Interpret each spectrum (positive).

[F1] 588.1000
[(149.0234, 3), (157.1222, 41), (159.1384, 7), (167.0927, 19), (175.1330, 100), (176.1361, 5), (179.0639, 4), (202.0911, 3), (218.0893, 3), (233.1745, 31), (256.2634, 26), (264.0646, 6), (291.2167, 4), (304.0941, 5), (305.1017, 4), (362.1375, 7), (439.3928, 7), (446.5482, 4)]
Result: By mass alone: 167.0927 C6H15O5+, 159.1384 C9H19O2+. Eluted at 37.3 min.

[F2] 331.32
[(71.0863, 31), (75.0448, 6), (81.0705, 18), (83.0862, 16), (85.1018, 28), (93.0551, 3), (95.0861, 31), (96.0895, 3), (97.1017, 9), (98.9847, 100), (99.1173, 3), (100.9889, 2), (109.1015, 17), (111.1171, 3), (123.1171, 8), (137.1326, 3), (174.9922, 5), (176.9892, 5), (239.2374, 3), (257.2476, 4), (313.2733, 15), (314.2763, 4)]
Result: By mass alone: 123.1171 C9H15+, 109.1015 C8H13+, 97.1017 C7H13+, 95.0861 C7H11+, 85.1018 C6H13+, 83.0862 C6H11+, 81.0705 C6H9+, 75.0448 C3H7O2+, 71.0863 C5H11+. Eluted at 37.3 min.

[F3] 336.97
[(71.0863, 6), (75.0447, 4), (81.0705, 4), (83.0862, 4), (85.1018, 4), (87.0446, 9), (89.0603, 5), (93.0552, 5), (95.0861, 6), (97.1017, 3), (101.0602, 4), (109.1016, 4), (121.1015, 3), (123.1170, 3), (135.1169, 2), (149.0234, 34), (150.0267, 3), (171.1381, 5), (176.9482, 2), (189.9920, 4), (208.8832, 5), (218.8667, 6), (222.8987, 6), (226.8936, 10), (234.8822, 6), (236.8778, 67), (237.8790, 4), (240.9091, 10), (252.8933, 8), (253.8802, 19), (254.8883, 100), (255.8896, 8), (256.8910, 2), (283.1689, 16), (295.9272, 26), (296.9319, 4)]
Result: By mass alone: 95.0861 C7H11+, 87.0446 C4H7O2+, 71.0863 C5H11+. Eluted at 37.4 min.

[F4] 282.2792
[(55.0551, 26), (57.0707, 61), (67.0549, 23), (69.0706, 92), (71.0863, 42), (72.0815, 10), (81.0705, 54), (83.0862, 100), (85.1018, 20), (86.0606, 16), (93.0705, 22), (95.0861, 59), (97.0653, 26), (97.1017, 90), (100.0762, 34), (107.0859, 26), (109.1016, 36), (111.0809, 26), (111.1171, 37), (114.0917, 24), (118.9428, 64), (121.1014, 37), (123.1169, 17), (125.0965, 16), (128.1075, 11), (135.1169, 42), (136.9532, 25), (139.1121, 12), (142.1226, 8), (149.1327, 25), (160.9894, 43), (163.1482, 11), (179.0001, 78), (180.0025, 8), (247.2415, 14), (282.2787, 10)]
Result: By mass alone: 139.1121 C9H15O+, 128.1075 C7H14NO+, 125.0965 C8H13O+, 114.0917 C6H12NO+, 111.1171 C8H15+, 111.0809 C7H11O+, 109.1016 C8H13+, 100.0762 C5H10NO+, 97.1017 C7H13+, 97.0653 C6H9O+, 95.0861 C7H11+, 86.0606 C4H8NO+, 85.1018 C6H13+, 83.0862 C6H11+, 81.0705 C6H9+, 72.0815 C4H10N+, 71.0863 C5H11+, 69.0706 C5H9+, 67.0549 C5H7+. Eluted at 37.4 min.

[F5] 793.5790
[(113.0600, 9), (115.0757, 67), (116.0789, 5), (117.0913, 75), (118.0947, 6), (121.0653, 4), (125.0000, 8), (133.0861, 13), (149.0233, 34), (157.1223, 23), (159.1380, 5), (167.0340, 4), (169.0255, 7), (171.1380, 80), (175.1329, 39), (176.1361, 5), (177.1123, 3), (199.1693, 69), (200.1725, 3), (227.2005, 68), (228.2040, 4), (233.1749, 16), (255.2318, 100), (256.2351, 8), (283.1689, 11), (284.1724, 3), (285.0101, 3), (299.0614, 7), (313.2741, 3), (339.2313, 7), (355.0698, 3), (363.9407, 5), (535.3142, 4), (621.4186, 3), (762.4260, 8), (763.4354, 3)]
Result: By mass alone: 169.0255 C6H5N2O4+, 117.0913 C6H13O2+, 115.0757 C6H11O2+, 113.0600 C6H9O2+. Eluted at 37.4 min.

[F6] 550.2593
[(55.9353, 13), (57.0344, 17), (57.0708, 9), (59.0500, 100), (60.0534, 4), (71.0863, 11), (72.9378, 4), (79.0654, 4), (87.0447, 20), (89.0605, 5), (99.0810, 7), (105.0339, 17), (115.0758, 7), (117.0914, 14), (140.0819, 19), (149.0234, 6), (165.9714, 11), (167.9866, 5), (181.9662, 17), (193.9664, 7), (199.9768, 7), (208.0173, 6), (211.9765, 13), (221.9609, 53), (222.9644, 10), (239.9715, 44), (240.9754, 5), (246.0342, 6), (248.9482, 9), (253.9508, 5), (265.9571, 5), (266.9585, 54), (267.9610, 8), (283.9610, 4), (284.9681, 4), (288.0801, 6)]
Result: By mass alone: 117.0914 C6H13O2+, 115.0758 C6H11O2+, 99.0810 C6H11O+, 89.0605 C4H9O2+, 87.0447 C4H7O2+, 71.0863 C5H11+. Eluted at 37.4 min.

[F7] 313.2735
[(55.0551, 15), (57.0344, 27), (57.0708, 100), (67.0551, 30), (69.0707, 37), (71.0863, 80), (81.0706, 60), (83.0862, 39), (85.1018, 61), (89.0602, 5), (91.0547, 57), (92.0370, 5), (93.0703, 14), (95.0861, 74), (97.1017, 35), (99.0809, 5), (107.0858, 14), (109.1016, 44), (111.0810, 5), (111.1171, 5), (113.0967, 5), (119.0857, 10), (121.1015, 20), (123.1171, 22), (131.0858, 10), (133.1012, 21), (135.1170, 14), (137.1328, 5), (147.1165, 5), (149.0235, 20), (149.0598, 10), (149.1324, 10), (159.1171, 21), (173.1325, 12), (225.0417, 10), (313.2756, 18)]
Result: By mass alone: 137.1328 C10H17+, 123.1171 C9H15+, 113.0967 C7H13O+, 109.1016 C8H13+, 107.0858 C8H11+, 97.1017 C7H13+, 95.0861 C7H11+, 93.0703 C7H9+, 91.0547 C7H7+, 85.1018 C6H13+, 83.0862 C6H11+, 81.0706 C6H9+, 71.0863 C5H11+, 69.0707 C5H9+, 67.0551 C5H7+. Eluted at 37.5 min.

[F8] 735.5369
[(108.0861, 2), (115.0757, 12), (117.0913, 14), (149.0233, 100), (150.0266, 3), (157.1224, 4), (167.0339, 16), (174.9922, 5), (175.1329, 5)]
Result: By mass alone: 117.0913 C6H13O2+, 115.0757 C6H11O2+. Eluted at 37.5 min.

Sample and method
Species: Theonella swinhoei
Acquired on: Q Exactive
Material: whole sponge
Strain: yellow chemotype
Title: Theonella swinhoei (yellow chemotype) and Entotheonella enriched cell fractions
